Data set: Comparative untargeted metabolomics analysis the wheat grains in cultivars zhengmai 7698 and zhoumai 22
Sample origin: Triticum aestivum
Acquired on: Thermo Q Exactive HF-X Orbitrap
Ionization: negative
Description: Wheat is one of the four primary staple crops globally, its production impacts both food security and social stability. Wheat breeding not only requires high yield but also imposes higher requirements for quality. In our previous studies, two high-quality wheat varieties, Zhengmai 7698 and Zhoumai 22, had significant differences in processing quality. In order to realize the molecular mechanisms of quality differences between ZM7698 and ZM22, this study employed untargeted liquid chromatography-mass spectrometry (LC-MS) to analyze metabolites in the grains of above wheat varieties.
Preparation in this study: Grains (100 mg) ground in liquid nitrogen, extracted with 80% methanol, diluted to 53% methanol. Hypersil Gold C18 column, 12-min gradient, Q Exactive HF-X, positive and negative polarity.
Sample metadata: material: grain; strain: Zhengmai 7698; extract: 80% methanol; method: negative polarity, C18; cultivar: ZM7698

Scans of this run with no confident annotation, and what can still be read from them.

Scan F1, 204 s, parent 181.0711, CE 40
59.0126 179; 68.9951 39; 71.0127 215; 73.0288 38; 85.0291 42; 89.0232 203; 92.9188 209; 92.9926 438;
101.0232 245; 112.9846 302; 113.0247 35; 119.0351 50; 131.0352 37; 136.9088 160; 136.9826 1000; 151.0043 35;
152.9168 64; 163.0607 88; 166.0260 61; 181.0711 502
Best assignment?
The ion is C6H13O6-. Some main peaks are unassigned, so the spectrum may be mixed. The spectrum may be mixed.

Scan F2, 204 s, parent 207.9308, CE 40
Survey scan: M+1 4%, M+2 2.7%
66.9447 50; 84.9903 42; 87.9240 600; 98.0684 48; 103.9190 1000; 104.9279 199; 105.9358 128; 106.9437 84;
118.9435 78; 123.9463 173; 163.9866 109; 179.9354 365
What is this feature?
Reads as inorganic or metal-containing ion. Confidence 0.80.

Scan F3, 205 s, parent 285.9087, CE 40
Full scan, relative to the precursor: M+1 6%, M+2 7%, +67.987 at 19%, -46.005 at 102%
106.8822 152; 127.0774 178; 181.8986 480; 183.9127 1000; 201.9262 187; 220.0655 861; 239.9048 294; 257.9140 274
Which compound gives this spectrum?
Reads as inorganic or metal-containing ion. Confidence 0.80.

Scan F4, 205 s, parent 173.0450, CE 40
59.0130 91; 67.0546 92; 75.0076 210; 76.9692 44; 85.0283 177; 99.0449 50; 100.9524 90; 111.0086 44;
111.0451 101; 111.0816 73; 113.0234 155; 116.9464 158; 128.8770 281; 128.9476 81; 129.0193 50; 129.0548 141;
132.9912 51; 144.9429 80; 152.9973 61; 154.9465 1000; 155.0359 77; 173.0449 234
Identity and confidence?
Best ion formula, uncertain: C7H9O5-. Some main peaks are unassigned, so the spectrum may be mixed. The spectrum may be mixed.

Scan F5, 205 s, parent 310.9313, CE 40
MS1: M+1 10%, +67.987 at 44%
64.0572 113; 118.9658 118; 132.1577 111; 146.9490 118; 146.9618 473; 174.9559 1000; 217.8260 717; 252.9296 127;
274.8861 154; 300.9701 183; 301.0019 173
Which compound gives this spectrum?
Reads as inorganic or metal-containing ion. Confidence 0.80.

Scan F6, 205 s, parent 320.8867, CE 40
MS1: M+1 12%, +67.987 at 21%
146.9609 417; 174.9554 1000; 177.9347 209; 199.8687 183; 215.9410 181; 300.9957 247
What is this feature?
Reads as inorganic or metal-containing ion. Confidence 0.80.

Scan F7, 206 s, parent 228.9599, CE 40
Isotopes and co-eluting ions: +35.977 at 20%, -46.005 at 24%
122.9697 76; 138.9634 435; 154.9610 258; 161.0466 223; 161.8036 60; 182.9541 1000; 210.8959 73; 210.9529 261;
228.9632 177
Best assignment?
Reads as inorganic or metal-containing ion. Confidence 0.80.

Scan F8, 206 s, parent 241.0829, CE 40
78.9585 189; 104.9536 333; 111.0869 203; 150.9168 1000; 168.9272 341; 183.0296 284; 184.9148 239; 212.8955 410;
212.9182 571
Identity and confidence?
Reads as inorganic or metal-containing ion. This scan alone may not settle the call. Confidence 0.78. The spectrum may be mixed.

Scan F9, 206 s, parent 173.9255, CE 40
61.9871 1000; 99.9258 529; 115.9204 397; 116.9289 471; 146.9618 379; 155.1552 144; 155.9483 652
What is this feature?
Reads as inorganic or metal-containing ion. This scan alone may not settle the call. Confidence 0.78. The spectrum may be mixed.

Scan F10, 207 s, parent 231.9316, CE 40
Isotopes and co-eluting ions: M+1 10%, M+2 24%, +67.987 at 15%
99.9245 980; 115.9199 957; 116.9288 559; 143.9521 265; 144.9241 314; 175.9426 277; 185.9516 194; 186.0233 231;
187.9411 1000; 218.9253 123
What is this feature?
Reads as inorganic or metal-containing ion. Confidence 0.80.

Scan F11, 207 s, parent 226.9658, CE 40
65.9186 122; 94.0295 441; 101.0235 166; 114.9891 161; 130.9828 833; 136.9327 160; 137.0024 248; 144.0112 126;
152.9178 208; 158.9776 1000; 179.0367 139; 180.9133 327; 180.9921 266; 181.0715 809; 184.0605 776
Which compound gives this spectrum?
Reads as inorganic or metal-containing ion. This scan alone may not settle the call. Confidence 0.78. The spectrum may be mixed.

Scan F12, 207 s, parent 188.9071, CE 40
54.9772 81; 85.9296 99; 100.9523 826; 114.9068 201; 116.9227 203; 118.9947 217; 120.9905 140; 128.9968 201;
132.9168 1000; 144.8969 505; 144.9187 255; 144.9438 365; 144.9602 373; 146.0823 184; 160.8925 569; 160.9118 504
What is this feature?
Reads as inorganic or metal-containing ion. Confidence 0.80. The spectrum may be mixed.

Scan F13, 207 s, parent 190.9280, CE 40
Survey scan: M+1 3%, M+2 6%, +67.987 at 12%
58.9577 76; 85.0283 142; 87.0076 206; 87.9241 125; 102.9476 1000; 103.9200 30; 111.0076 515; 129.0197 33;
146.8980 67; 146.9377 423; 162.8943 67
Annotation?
Reads as inorganic or metal-containing ion. Confidence 0.80.

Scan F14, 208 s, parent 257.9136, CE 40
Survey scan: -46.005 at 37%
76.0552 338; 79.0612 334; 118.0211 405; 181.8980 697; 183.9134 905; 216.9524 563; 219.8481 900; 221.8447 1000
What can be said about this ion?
Reads as inorganic or metal-containing ion. Confidence 0.80.

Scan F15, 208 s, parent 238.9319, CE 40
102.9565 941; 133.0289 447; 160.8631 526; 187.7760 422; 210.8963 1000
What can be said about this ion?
Reads as inorganic or metal-containing ion. Confidence 0.65. The spectrum may be mixed.
